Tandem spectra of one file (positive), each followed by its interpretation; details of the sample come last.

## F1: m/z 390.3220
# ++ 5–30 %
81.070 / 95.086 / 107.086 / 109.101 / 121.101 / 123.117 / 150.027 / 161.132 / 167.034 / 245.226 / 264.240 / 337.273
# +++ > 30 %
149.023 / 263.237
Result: Composition C21H44NO5+; not identified further. RT 5.2 min.
Fragment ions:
- 81.070: C6H9+
- 95.086: C7H11+
- 107.086: C8H11+
- 109.101: C8H13+
- 121.101: C9H13+
- 123.117: C9H15+
- 161.132: C12H17+
- 245.226: C18H29+
- 263.237: C18H31O+
- 337.273: C21H37O3+ (2 H2O + NH3 lost)

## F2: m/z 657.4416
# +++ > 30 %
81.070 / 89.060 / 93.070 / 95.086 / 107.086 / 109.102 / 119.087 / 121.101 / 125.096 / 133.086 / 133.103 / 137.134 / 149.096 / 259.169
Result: Small ions: 121.101 C9H13+, 109.102 C8H13+, 107.086 C8H11+, 95.086 C7H11+, 93.070 C7H9+, 89.060 C4H9O2+, 81.070 C6H9+. RT 5.2 min.

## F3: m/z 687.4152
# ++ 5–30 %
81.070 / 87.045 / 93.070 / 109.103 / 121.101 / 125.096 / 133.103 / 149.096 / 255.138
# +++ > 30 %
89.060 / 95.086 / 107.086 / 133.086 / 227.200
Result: Small ions: 121.101 C9H13+, 107.086 C8H11+, 95.086 C7H11+, 93.070 C7H9+, 89.060 C4H9O2+, 81.070 C6H9+. RT 5.2 min.

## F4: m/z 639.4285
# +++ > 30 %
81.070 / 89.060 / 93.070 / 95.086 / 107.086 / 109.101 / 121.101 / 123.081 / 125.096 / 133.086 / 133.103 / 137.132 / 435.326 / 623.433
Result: Small ions: 137.132 C10H17+, 121.101 C9H13+, 109.101 C8H13+, 107.086 C8H11+, 95.086 C7H11+, 93.070 C7H9+, 89.060 C4H9O2+, 81.070 C6H9+. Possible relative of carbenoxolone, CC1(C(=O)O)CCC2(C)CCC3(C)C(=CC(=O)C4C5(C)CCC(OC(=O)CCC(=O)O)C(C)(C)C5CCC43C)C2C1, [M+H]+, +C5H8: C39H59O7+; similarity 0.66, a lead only. RT 5.2 min.

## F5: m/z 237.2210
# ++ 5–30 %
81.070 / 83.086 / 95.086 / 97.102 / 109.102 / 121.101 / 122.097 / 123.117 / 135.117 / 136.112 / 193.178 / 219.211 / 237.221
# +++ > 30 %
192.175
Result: Composition C16H29O+; not identified further. RT 5.2 min.
Fragment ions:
- 81.070: C6H9+
- 83.086: C6H11+
- 95.086: C7H11+
- 97.102: C7H13+
- 109.102: C8H13+
- 121.101: C9H13+
- 123.117: C9H15+
- 135.117: C10H15+
- 219.211: C16H27+ (H2O lost)
- 237.221: C16H29O+ precursor

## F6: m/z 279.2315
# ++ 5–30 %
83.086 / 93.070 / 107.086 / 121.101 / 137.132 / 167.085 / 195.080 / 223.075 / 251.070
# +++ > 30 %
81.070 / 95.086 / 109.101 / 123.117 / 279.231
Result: Probably FA 18:3, C18H30O2, as [M+H]+. RT 5.2 min.
Fragment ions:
- 81.070: C6H9+
- 83.086: C6H11+
- 93.070: C7H9+
- 95.086: C7H11+
- 107.086: C8H11+
- 109.101: C8H13+
- 121.101: C9H13+
- 123.117: C9H15+
- 137.132: C10H17+
- 279.231: C18H31O2+ precursor

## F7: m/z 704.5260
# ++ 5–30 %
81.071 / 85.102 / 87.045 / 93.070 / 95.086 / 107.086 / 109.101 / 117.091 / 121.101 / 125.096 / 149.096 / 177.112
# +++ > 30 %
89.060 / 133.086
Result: Small ions: 121.101 C9H13+, 117.091 C6H13O2+, 109.101 C8H13+, 107.086 C8H11+, 95.086 C7H11+, 93.070 C7H9+, 89.060 C4H9O2+, 87.045 C4H7O2+, 85.102 C6H13+. RT 5.2 min.

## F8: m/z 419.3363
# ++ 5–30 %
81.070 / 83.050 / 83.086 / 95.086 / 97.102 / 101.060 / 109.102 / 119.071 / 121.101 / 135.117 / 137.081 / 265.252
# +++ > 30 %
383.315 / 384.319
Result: Tentatively CCCCCCC(O)CCCCCCCCCCC(=O)OCC(CO)(CO)CO or a related isomer (C23H46O6, [M+H]+). RT 5.2 min.
Fragment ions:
- 81.070: C6H9+
- 83.050: C5H7O+
- 83.086: C6H11+
- 95.086: C7H11+
- 97.102: C7H13+
- 101.060: C5H9O2+
- 109.102: C8H13+
- 119.071: C5H11O3+
- 121.101: C9H13+
- 135.117: C10H15+
- 137.081: C5H13O4+
- 383.315: C23H43O4+ (2 H2O lost)
Candidates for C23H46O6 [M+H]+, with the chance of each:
- CCCCCCC(O)CCCCCCCCCCC(=O)OCC(CO)(CO)CO 32%
- something else 68%

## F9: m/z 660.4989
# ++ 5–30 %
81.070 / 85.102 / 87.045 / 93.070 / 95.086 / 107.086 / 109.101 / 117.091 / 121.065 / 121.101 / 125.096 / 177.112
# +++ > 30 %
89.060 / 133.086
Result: Small ions: 121.101 C9H13+, 121.065 C8H9O+, 117.091 C6H13O2+, 109.101 C8H13+, 107.086 C8H11+, 95.086 C7H11+, 93.070 C7H9+, 89.060 C4H9O2+, 87.045 C4H7O2+, 85.102 C6H13+, 81.070 C6H9+. RT 5.2 min.

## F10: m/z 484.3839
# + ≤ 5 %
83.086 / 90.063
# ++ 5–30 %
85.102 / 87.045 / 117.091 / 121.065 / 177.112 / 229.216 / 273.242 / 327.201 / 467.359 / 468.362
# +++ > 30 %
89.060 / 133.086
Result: Tentatively CCCCCCCCCCOCCOCCOCCOCCOCCOCCOCCO or a related isomer (C24H50O8, [M+NH4]+). RT 5.2 min.
Fragment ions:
- 83.086: C6H11+
- 85.102: C6H13+
- 87.045: C4H7O2+
- 89.060: C4H9O2+
- 117.091: C6H13O2+
- 121.065: C8H9O+
- 133.086: C6H13O3+
- 177.112: C8H17O4+
- 229.216: C14H29O2+
- 327.201: C14H31O8+
- 467.359: C24H51O8+ (NH3 lost)
Candidates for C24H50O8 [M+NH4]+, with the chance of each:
- CCCCCCCCCCOCCOCCOCCOCCOCCOCCOCCO 64%
- something else 36%

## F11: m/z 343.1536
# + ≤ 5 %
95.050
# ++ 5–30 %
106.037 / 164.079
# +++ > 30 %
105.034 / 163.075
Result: Tentatively Di(propylene glycol) dibenzoate, CC(COCC(C)OC(=O)c1ccccc1)OC(=O)c1ccccc1 (C20H22O5, [M+H]+). RT 5.3 min.
Fragment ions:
- 105.034: C7H5O+
- 163.075: C10H11O2+
Candidates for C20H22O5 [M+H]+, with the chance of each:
- Di(propylene glycol) dibenzoate, CC(COCC(C)OC(=O)c1ccccc1)OC(=O)c1ccccc1 61%
- 2-(2-benzoyloxypropoxy)propyl benzoate, CC(COC(=O)c1ccccc1)OCC(C)OC(=O)c1ccccc1 11%
- 3-(3-benzoyloxypropoxy)propyl benzoate, O=C(OCCCOCCCOC(=O)c1ccccc1)c1ccccc1 10%
- 2-(1-benzoyloxypropan-2-yloxy)propyl benzoate, CC(COC(=O)c1ccccc1)OC(C)COC(=O)c1ccccc1 9%
- something else 9%

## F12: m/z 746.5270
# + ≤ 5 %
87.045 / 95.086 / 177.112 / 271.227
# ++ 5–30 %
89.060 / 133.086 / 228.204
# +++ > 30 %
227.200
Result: Likely CCCCCCCCCCCC(=O)OCCOCCOCCOCCOCCOCCOCCOCCOCCOCCOCCOCCO or a close isomer (C36H72O14, [M+NH4]+). RT 5.4 min.
Fragment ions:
- 89.060: C4H9O2+
- 133.086: C6H13O3+
- 227.200: C14H27O2+
Candidates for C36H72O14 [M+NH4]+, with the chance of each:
- CCCCCCCCCCCC(=O)OCCOCCOCCOCCOCCOCCOCCOCCOCCOCCOCCOCCO 71%
- something else 29%

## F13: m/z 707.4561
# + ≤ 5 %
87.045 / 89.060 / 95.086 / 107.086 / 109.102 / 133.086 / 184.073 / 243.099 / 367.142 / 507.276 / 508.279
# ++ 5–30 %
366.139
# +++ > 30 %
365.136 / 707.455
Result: Tentatively CCCCCCCCCCCC(=O)OCCOCCOCCOCCOCCOCCOCCOCCOCCOCCOCCO or a related isomer (C34H68O13, [M+Na]+). Likely class: Fatty Acyls. This ion alone may not settle the call. RT 5.4 min.
Fragment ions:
- 89.060: C4H9O2+
- 707.455: C34H68NaO13+ precursor

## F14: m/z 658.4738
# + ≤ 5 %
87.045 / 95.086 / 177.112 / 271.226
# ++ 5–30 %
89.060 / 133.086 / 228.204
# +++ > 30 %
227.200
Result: Tentatively CCCCCCCCCCCC(=O)OCCOCCOCCOCCOCCOCCOCCOCCOCCOCCO or a related isomer (C32H64O12, [M+NH4]+). Likely class: Fatty Acyls. RT 5.4 min.
Fragment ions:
- 89.060: C4H9O2+
- 133.086: C6H13O3+
- 227.200: C14H27O2+
Candidates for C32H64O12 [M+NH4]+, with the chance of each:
- CCCCCCCCCCCC(=O)OCCOCCOCCOCCOCCOCCOCCOCCOCCOCCO 69%
- something else 31%

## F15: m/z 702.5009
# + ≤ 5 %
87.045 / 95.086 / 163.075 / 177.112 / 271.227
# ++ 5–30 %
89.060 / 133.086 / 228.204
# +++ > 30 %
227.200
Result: Likely CCCCCCCCCCCC(=O)OCCOCCOCCOCCOCCOCCOCCOCCOCCOCCOCCO or a close isomer (C34H68O13, [M+NH4]+). RT 5.4 min.
Fragment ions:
- 89.060: C4H9O2+
- 133.086: C6H13O3+
- 227.200: C14H27O2+
Candidates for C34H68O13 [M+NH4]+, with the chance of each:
- CCCCCCCCCCCC(=O)OCCOCCOCCOCCOCCOCCOCCOCCOCCOCCOCCO 76%
- something else 24%

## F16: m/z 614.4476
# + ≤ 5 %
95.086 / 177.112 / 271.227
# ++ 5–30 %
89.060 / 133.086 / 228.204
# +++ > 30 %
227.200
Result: Tentatively CCCCCCCCCCCC(=O)OCCOCCOCCOCCOCCOCCOCCOCCOCCO or a related isomer (C30H60O11, [M+NH4]+). RT 5.4 min.
Fragment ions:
- 89.060: C4H9O2+
- 133.086: C6H13O3+
- 227.200: C14H27O2+
Candidates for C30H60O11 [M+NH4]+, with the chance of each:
- CCCCCCCCCCCC(=O)OCCOCCOCCOCCOCCOCCOCCOCCOCCO 61%
- something else 39%

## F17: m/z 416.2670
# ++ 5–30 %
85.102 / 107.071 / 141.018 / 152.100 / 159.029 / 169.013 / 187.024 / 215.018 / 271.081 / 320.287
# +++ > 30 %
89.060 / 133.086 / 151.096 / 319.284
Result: Tentatively 2-[2-(2-dodecoxyethoxy)ethoxy]ethyl hydrogen sulfate, CCCCCCCCCCCCOCCOCCOCCOS(=O)(=O)O or a related isomer (C18H38O7S, [M+NH4]+). RT 5.4 min.
Fragment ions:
- 85.102: C6H13+
- 89.060: C4H9O2+
- 107.071: C4H11O3+
- 133.086: C6H13O3+
- 141.018: C6H5O4+
- 151.096: C6H15O4+
- 159.029: C6H7O5+
- 319.284: C18H39O4+ (H3NO3S lost)
Candidates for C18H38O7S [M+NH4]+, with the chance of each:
- 2-[2-(2-dodecoxyethoxy)ethoxy]ethyl hydrogen sulfate, CCCCCCCCCCCCOCCOCCOCCOS(=O)(=O)O 60%
- something else 40%

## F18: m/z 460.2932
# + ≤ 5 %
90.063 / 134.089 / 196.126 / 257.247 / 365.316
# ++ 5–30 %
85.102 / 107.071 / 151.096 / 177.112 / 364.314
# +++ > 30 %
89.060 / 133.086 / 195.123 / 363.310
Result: Likely CCCCCCCCCCCCOCCOCCOCCOCCOS(=O)(=O)O or a close isomer (C20H42O8S, [M+NH4]+). RT 5.4 min.
Fragment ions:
- 85.102: C6H13+
- 89.060: C4H9O2+
- 107.071: C4H11O3+
- 133.086: C6H13O3+
- 151.096: C6H15O4+
- 177.112: C8H17O4+
- 195.123: C8H19O5+
- 257.247: C16H33O2+
- 363.310: C20H43O5+ (H3NO3S lost)
Candidates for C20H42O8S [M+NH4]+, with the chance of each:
- CCCCCCCCCCCCOCCOCCOCCOCCOS(=O)(=O)O 75%
- something else 25%

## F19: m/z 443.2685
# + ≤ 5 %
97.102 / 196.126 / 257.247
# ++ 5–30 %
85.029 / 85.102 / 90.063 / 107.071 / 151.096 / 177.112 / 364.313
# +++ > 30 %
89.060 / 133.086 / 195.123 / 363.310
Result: Likely CCCCCCCCCCCCOCCOCCOCCOCCOS(=O)(=O)O or a close isomer (C20H42O8S, [M+H]+). RT 5.4 min.
Fragment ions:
- 85.029: C4H5O2+
- 85.102: C6H13+
- 89.060: C4H9O2+
- 97.102: C7H13+
- 107.071: C4H11O3+
- 133.086: C6H13O3+
- 151.096: C6H15O4+
- 177.112: C8H17O4+
- 195.123: C8H19O5+
- 363.310: C20H43O5+ (SO3 lost)
Candidates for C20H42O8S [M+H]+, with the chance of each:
- CCCCCCCCCCCCOCCOCCOCCOCCOS(=O)(=O)O 73%
- something else 27%

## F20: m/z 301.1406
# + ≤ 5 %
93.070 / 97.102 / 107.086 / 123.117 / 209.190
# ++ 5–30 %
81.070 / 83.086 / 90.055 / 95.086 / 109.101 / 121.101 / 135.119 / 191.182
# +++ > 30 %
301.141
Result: Tentative composition C16H22NaO4+. This scan alone may not settle the call. RT 5.4 min.
Fragment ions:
- 81.070: C6H9+
- 83.086: C6H11+
- 93.070: C7H9+
- 95.086: C7H11+
- 97.102: C7H13+
- 107.086: C8H11+
- 109.101: C8H13+
- 121.101: C9H13+
- 123.117: C9H15+
- 301.141: C16H22NaO4+ precursor

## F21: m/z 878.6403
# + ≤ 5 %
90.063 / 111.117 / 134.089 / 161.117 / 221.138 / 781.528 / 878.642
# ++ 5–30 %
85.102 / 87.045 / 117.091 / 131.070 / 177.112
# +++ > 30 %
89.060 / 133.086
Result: Ion C43H92NO16+, likely [M+NH4]+ of C43H88O16; structure open. RT 5.5 min.
Fragment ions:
- 85.102: C6H13+
- 87.045: C4H7O2+
- 89.060: C4H9O2+
- 117.091: C6H13O2+
- 131.070: C6H11O3+
- 133.086: C6H13O3+
- 177.112: C8H17O4+
- 221.138: C10H21O5+
- 878.642: C43H92NO16+ precursor
Candidates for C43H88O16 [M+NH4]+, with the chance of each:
- CCCCCCCCCCCCCOCCOCCOCCOCCOCCOCCOCCOCCOCCOCCOCCOCCOCCOCCOCCO 36%
- CC(C)CCCCCCCCCCOCCOCCOCCOCCOCCOCCOCCOCCOCCOCCOCCOCCOCCOCCOCCO 7%
- something else 57%

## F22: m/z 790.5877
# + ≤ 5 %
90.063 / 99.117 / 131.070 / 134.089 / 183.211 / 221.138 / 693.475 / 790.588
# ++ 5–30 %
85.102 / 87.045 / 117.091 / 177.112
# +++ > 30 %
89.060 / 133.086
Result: Ion C39H84NO14+, likely [M+NH4]+ of C39H80O14; structure open. RT 5.5 min.
Fragment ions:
- 85.102: C6H13+
- 87.045: C4H7O2+
- 89.060: C4H9O2+
- 117.091: C6H13O2+
- 131.070: C6H11O3+
- 133.086: C6H13O3+
- 177.112: C8H17O4+
- 183.211: C13H27+
- 221.138: C10H21O5+
- 790.588: C39H84NO14+ precursor
Candidates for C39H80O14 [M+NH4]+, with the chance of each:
- CCCCCCCCCCCCCOCCOCCOCCOCCOCCOCCOCCOCCOCCOCCOCCOCCOCCO 45%
- CC(C)CCCCCCCCCCOCCOCCOCCOCCOCCOCCOCCOCCOCCOCCOCCOCCOCCO 5%
- something else 50%

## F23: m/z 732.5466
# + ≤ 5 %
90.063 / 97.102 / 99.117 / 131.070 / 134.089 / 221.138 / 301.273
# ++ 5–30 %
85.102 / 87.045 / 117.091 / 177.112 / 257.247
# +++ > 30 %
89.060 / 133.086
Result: Tentatively CCCCCCCCCCCCOCCOCCOCCOCCOCCOCCOCCOCCOCCOCCOCCOCCO or a related isomer (C36H74O13, [M+NH4]+). RT 5.5 min.
Fragment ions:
- 85.102: C6H13+
- 87.045: C4H7O2+
- 89.060: C4H9O2+
- 117.091: C6H13O2+
- 133.086: C6H13O3+
- 177.112: C8H17O4+
- 257.247: C16H33O2+
Candidates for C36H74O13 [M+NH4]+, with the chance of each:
- CCCCCCCCCCCCOCCOCCOCCOCCOCCOCCOCCOCCOCCOCCOCCOCCO 55%
- something else 45%

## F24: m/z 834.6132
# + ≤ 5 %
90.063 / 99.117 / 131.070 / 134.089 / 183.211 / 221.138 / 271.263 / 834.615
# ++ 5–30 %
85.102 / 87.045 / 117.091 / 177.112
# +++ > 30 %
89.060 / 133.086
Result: Tentatively CCCCCCCCCCCCCOCCOCCOCCOCCOCCOCCOCCOCCOCCOCCOCCOCCOCCOCCO or a related isomer (C41H84O15, [M+NH4]+). Likely class: Organooxygen compounds. RT 5.5 min.
Fragment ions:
- 85.102: C6H13+
- 87.045: C4H7O2+
- 89.060: C4H9O2+
- 99.117: C7H15+
- 117.091: C6H13O2+
- 131.070: C6H11O3+
- 133.086: C6H13O3+
- 177.112: C8H17O4+
- 183.211: C13H27+
- 221.138: C10H21O5+
- 834.615: C41H88NO15+ precursor
Candidates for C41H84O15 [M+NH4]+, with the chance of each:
- CCCCCCCCCCCCCOCCOCCOCCOCCOCCOCCOCCOCCOCCOCCOCCOCCOCCOCCO 37%
- CC(C)CCCCCCCCCCOCCOCCOCCOCCOCCOCCOCCOCCOCCOCCOCCOCCOCCOCCO 5%
- something else 58%

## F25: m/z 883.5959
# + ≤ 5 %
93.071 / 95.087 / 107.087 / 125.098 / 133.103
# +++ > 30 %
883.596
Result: Tentative composition C43H88NaO16+. This ion alone may not settle the call. RT 5.5 min.

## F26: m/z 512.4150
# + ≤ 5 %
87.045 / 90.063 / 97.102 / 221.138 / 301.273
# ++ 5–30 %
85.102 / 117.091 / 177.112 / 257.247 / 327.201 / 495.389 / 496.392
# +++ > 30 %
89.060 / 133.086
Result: Likely Dodecylheptaglycol, CCCCCCCCCCCCOCCOCCOCCOCCOCCOCCOCCO or a close isomer (C26H54O8, [M+NH4]+). RT 5.5 min.
Fragment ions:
- 85.102: C6H13+
- 89.060: C4H9O2+
- 97.102: C7H13+
- 117.091: C6H13O2+
- 133.086: C6H13O3+
- 177.112: C8H17O4+
- 257.247: C16H33O2+
- 327.201: C14H31O8+
- 495.389: C26H55O8+ (NH3 lost)
Candidates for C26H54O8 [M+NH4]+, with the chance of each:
- Dodecylheptaglycol, CCCCCCCCCCCCOCCOCCOCCOCCOCCOCCOCCO 70%
- something else 30%

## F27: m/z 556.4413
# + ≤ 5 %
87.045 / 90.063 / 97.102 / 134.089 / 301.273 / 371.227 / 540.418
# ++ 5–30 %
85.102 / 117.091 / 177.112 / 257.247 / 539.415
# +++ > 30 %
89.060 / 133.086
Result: Tentatively Octaethylene glycol monododecyl ether, CCCCCCCCCCCCOCCOCCOCCOCCOCCOCCOCCOCCO or a related isomer (C28H58O9, [M+NH4]+). RT 5.5 min.
Fragment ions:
- 85.102: C6H13+
- 87.045: C4H7O2+
- 89.060: C4H9O2+
- 97.102: C7H13+
- 117.091: C6H13O2+
- 133.086: C6H13O3+
- 177.112: C8H17O4+
- 257.247: C16H33O2+
- 301.273: C18H37O3+
- 371.227: C16H35O9+
- 539.415: C28H59O9+ (NH3 lost)
Candidates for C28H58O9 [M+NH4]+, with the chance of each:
- Octaethylene glycol monododecyl ether, CCCCCCCCCCCCOCCOCCOCCOCCOCCOCCOCCOCCO 58%
- something else 42%

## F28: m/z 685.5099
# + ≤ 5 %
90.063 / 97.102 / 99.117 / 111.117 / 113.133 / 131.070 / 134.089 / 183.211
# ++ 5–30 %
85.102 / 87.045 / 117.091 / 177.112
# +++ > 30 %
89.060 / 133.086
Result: Composition C35H73O12+; not identified further. This scan alone may not settle the call. RT 5.5 min.
Fragment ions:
- 85.102: C6H13+
- 87.045: C4H7O2+
- 89.060: C4H9O2+
- 117.091: C6H13O2+
- 133.086: C6H13O3+
- 177.112: C8H17O4+

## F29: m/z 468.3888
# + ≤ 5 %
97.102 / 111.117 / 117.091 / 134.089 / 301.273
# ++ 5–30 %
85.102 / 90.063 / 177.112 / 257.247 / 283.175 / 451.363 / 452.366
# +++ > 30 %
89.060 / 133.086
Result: Ion C24H54NO7+, likely [M+NH4]+ of C24H50O7; structure open. RT 5.5 min.
Fragment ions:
- 85.102: C6H13+
- 257.247: C16H33O2+
- 283.175: C12H27O7+
- 451.363: C24H51O7+ (NH3 lost)
Candidates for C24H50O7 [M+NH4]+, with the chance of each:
- Hexaethylene glycol monododecyl ether, CCCCCCCCCCCCOCCOCCOCCOCCOCCOCCO 38%
- CCCCCCCCCCC(C)OCCOCCOCCOCCOCCOCCO (in silico) 5%
- something else 57%

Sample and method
Organism or sample type: Homo sapiens
Mass spectrometer: Q Exactive
Material: skin swab
Data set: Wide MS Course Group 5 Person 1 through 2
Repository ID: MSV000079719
